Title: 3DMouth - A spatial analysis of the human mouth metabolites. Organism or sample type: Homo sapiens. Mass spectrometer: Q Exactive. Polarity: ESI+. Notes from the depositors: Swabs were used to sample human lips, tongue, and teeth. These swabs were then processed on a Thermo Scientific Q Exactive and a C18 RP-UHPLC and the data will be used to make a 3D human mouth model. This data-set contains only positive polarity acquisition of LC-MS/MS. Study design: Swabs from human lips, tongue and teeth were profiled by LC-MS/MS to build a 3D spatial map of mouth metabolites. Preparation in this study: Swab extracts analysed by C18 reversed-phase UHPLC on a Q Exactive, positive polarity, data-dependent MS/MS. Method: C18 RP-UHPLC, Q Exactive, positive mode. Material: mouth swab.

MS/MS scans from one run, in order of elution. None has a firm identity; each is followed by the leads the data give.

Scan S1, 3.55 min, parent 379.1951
• 81.071;0.03
• 83.050;0.05 = C5H7O+
• 85.066;0.03
• 87.045;0.06 = C4H7O2+
• 89.060;0.07 = C4H9O2+
• 101.060;1.00 = C5H9O2+
• 102.063;0.07
• 103.076;0.18 = C5H11O2+
• 111.046;0.17 = C6H7O2+
• 114.093;0.08
• 123.092;0.06
• 127.077;0.04 = C7H11O2+
• 129.055;0.08 = C6H9O3+
• 133.088;0.03
• 147.103;0.03
• 149.071;0.14
• 155.070;0.43
• 156.076;0.04
• 158.120;0.05
• 163.099;0.03
• 171.104;0.03
• 173.081;0.37
• 174.057;0.03
• 174.084;0.04
• 175.089;0.03
• 193.100;0.05 = C15H13+ (loss of C2H18O9)
• 199.099;0.03
• 217.107;0.43 = C10H17O5+ (loss of C7H14O4)
• 218.110;0.06
• 219.080;0.03
• 220.071;0.04
• 229.073;0.13
• 261.133;0.06 = C12H21O6+ (loss of C5H10O3)
• 273.069;0.04
• 317.165;0.03
• 372.187;0.02
Annotation: Likely formula C17H30O9 ([M+H]+, ion C17H31O9+).

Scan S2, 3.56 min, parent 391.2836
• 84.960;0.11
• 114.092;0.03
• 115.007;0.02
• 123.092;0.02
• 133.017;0.05
• 149.023;1.00 = C8H5O3+
• 149.071;0.02
• 150.027;0.10
• 151.028;0.03
• 155.070;0.02
• 167.034;0.10 = C8H7O4+
• 173.048;0.03
• 191.059;0.10
• 201.043;0.14
• 209.070;0.03
• 219.054;0.23
• 219.079;0.02
• 225.055;0.05
• 237.064;0.03
• 237.091;0.06
• 277.122;0.03
• 349.107;0.06
• 367.117;0.04
Annotation: Best ion formula, uncertain: C24H39O4+. Likely class: Benzene and substituted derivatives.

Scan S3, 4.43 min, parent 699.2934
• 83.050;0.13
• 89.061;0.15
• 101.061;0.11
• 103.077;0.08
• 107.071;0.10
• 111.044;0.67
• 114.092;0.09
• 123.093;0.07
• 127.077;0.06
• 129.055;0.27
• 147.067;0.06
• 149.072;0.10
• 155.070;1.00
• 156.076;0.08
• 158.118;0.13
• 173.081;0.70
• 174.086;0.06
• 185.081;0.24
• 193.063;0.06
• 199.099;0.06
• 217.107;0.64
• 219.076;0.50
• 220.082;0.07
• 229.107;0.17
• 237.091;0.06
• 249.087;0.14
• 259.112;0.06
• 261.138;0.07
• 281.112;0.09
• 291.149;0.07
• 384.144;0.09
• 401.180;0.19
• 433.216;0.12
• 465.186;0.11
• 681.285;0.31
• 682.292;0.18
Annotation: Precursor loses H2O to 681.285. Low-mass fragments fit 127.077 C7H11O2+, 123.093 C7H11N2+, 107.071 C4H11O3+, 103.077 C5H11O2+, 101.061 C5H9O2+, 89.061 C4H9O2+. Ranked ion formulas (unconfirmed): C39H43N2O10+ 0.27. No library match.

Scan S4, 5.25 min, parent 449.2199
• 83.050;0.07 = C5H7O+
• 101.060;0.02
• 111.044;0.18 = C6H7O2+
• 112.048;0.03
• 113.060;0.02
• 115.076;0.02
• 127.075;0.04
• 129.055;0.06
• 149.071;0.03
• 155.070;1.00
• 156.074;0.19
• 157.075;0.03
• 163.028;0.04
• 173.081;0.25
• 174.084;0.05
• 187.096;0.02
• 199.096;0.02
• 217.107;0.19
• 218.110;0.06
• 219.077;0.02
• 251.080;0.03
• 261.133;0.03
• 273.064;0.04
• 389.180;0.07
• 390.184;0.03
• 433.207;0.53
• 434.210;0.31
• 435.212;0.08
Annotation: Best ion formula, uncertain: C28H30N2NaO2+. This ion alone may not settle the call.
